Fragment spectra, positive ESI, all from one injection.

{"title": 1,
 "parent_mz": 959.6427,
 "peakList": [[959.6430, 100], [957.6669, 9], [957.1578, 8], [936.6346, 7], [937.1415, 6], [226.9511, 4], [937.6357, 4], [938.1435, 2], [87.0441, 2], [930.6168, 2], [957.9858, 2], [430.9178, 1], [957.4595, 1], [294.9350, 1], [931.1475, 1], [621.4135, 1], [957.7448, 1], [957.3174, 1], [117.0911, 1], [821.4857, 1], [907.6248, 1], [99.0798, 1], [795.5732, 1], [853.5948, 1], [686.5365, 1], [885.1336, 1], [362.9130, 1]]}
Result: Small ions: 117.0911 C6H13O2+, 87.0441 C4H7O2+. No formula scored well. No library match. Observed at 9.8 min.

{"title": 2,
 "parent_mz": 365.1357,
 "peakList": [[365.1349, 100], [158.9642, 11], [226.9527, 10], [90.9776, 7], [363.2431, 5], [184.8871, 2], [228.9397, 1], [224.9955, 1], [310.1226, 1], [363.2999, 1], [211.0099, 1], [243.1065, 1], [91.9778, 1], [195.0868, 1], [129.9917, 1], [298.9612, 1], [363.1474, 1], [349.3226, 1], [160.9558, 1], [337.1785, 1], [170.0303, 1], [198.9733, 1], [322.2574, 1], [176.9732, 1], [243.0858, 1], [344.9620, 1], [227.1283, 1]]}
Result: Tentative composition C20H22NaO5+. A better scan would help confirm this. Observed at 9.4 min.

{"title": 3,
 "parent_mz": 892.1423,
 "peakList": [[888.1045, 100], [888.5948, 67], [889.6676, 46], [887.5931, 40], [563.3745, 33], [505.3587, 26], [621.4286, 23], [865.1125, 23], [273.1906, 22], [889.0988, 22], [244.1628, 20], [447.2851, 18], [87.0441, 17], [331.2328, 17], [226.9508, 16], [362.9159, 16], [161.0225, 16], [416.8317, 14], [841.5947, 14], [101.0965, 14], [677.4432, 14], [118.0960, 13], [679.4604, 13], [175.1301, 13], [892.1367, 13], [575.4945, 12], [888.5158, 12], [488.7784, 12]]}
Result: Small ions: 101.0965 C6H13O+, 87.0441 C4H7O2+. No formula scored well. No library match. Observed at 9.3 min.

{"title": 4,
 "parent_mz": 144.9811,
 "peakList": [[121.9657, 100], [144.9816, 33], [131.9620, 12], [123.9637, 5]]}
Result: Reads as inorganic or metal-containing ion. (p = 0.80). Observed at 9.8 min.

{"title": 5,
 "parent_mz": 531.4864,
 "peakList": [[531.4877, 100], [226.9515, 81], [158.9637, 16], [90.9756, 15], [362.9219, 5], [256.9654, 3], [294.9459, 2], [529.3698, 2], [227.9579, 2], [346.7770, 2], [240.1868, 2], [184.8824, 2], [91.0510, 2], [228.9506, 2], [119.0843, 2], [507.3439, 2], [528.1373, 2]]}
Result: The ion is C32H64N2NaO2+. This ion alone may not settle the call. Some main peaks are unassigned, so the spectrum may be mixed. Observed at 9.7 min.

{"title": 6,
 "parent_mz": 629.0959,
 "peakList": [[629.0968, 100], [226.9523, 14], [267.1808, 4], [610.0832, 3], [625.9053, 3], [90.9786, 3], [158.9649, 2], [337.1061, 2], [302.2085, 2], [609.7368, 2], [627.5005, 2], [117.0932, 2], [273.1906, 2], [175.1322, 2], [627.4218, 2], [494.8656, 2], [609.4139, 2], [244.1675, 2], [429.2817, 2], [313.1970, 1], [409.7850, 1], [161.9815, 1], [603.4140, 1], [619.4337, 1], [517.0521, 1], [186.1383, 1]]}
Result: Reads as inorganic or metal-containing ion. A better scan would help confirm this. (p = 0.72). Observed at 9.4 min.

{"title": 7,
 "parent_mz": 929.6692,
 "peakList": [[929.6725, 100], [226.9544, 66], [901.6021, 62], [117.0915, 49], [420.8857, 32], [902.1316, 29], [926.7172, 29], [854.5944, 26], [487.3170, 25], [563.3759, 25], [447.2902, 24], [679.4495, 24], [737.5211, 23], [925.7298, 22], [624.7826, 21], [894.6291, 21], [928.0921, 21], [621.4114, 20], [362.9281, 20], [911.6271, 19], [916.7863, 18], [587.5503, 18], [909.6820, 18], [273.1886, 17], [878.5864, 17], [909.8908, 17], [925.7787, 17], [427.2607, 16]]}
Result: Precursor loses H2O + NH3 to 894.6291. Small ions: 117.0915 C6H13O2+. No formula scored well. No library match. Observed at 9.5 min.

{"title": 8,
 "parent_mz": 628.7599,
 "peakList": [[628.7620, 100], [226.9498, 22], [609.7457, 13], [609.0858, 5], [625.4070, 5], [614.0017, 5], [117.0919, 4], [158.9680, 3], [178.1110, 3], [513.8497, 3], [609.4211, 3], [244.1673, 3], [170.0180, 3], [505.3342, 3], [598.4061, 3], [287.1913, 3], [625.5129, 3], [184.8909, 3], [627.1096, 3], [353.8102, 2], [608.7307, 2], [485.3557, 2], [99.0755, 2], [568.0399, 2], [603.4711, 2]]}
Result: Reads as inorganic or metal-containing ion. A better scan would help confirm this. (p = 0.60). Observed at 9.4 min.

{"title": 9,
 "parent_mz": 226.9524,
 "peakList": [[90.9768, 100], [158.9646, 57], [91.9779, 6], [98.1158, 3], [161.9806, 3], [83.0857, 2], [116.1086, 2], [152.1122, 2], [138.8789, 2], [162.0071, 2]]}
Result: Probably not a sample metabolite as such: salt cluster ion, C3HO4F3Na3+. (p = 0.97). Observed at 9.4 min.

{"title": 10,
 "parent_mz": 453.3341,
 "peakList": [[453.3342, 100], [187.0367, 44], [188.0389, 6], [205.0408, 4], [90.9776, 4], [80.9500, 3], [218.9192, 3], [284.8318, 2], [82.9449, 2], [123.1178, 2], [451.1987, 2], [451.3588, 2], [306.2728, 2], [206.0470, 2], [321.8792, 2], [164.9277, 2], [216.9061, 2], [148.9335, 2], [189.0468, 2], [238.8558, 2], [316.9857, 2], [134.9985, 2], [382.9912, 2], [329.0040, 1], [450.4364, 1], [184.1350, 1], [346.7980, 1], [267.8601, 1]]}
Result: Formula candidates: C23H50O6P+ (score 0.13, explains 35%). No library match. Observed at 9.2 min.

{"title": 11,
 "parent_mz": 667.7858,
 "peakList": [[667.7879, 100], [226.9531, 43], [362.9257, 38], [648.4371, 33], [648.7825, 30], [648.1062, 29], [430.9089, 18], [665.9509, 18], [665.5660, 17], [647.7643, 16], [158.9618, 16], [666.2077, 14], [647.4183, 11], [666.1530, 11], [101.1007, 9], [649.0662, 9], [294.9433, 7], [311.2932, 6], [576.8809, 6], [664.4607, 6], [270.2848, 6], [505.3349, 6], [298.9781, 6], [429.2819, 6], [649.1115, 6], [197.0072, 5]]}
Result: Reads as inorganic or metal-containing ion. A better scan would help confirm this. (p = 0.59). Observed at 9.8 min.

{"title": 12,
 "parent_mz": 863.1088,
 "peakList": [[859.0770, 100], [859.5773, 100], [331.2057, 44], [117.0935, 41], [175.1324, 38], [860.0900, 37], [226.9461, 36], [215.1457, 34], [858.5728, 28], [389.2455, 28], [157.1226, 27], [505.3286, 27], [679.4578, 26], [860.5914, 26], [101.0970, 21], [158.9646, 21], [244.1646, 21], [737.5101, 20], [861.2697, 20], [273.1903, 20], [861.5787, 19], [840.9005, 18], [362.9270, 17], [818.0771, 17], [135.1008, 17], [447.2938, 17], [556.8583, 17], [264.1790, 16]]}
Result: Small ions: 157.1226 C9H17O2+, 135.1008 C6H15O3+. No formula scored well. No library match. Observed at 9.1 min.

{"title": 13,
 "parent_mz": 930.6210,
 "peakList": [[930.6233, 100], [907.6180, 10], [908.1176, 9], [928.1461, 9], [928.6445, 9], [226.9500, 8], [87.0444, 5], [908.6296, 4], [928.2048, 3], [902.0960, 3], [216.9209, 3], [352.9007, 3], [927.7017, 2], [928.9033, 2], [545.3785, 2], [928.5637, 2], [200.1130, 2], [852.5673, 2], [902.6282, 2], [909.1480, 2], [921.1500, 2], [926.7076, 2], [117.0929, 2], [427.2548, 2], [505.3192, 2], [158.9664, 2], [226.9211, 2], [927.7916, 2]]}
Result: Precursor loses CO to 902.6282. Small ions: 87.0444 C4H7O2+. No formula scored well. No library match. Observed at 9.6 min.

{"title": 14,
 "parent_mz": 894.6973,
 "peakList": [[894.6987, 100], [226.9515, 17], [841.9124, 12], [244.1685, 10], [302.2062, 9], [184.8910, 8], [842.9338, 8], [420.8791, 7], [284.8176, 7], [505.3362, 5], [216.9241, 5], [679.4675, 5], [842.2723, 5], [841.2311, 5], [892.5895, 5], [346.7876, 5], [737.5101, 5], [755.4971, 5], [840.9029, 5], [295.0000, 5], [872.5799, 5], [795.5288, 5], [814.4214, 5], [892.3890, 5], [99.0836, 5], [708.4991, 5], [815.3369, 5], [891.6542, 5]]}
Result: Tentative composition C50H97NNaO10+. This ion alone may not settle the call. Observed at 9.3 min.

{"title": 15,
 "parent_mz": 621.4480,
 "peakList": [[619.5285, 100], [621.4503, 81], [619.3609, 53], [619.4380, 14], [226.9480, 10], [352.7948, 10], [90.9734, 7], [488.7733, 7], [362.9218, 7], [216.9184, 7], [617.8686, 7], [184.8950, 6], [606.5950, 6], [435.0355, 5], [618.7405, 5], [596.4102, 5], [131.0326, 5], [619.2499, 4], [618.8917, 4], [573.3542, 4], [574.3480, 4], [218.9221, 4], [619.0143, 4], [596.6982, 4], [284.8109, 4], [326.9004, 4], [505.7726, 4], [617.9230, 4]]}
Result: Tentative composition C38H62NaO5+. This ion alone may not settle the call. Observed at 9.2 min.

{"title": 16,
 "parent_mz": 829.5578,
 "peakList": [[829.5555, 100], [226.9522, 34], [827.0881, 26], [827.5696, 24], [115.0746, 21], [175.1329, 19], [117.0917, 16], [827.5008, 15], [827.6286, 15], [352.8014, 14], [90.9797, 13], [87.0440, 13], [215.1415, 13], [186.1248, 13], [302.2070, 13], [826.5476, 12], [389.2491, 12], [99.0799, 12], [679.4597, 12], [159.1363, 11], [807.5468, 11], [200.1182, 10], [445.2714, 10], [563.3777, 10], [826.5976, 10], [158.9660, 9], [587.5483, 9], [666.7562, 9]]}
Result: Small ions: 117.0917 C6H13O2+, 87.0440 C4H7O2+. No formula scored well. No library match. Observed at 9.0 min.

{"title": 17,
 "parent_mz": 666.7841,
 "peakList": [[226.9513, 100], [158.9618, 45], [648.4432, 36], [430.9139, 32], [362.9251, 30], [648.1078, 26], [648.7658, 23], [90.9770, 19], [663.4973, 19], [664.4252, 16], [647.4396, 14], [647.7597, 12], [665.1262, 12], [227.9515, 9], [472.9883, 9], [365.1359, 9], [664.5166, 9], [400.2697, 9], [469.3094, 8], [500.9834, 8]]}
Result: Reads as inorganic or metal-containing ion. (p = 0.80). Observed at 9.9 min.

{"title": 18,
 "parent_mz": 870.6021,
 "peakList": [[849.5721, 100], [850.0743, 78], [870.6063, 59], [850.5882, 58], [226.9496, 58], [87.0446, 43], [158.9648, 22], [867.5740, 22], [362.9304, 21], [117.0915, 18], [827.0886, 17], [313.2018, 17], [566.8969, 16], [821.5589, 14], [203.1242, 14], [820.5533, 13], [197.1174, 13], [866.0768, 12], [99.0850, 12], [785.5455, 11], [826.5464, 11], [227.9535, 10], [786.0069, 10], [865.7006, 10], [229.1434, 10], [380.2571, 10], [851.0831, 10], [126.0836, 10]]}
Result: Small ions: 117.0915 C6H13O2+, 87.0446 C4H7O2+. No formula scored well. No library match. Observed at 9.4 min.

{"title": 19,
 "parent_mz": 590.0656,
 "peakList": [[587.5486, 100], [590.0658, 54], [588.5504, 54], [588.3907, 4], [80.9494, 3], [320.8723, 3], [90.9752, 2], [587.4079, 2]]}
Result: Reads as inorganic or metal-containing ion. A better scan would help confirm this. (p = 0.78). Observed at 9.1 min.

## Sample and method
Source: Homo sapiens
MS platform: maXis
Material: feces
Data set: Danone fermentation study
Tags: fecal, fermentation, fermented foods
